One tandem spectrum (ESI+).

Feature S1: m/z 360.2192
69.0701 18 C5H9+ | 81.0700 19 C6H9+ | 83.0856 12 C6H11+ | 93.0699 9 C7H9+ | 95.0855 17 C7H11+ | 107.0855 7 C8H11+ | 109.1012 13 C8H13+ | 121.1012 9 C9H13+ | 126.0220 100 C2H8NO3S+ | 161.1326 8 C12H17+ | 189.1275 8 C13H17O+ | 191.1432 9 C13H19O+ | 217.1223 11 | 219.1378 12 | 222.0790 8 C8H16NO4S+ | 235.1327 8 | 235.2051 8 C16H27O+ | 360.2197 34 precursor
Assignment: Ion formula C18H34NO4S+; adduct and structure open. Class: Fatty Acyls. A better scan would help confirm this. It comes off at 189 s.

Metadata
Species: Mus musculus
Mass spectrometer: Q-Exactive
Study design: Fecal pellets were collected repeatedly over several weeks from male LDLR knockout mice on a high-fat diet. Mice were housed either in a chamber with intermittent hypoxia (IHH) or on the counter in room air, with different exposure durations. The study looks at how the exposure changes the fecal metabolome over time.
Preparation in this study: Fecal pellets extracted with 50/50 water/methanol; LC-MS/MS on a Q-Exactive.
Latitude and longitude as deposited: 32.84 N, 117.26 W
Genotype: LDLR knockout
Time: collection 4
Setting: In chamber
Material: feces
Treatment: intermittent hypoxia (IHH)
Dose: 4 weeks
Cage: 10
Medium: high-fat diet
Extract: 50/50 water/methanol
Data set: Mouse Fecal Metabolites
Keywords: Mouse, Fecal, Feces
MassIVE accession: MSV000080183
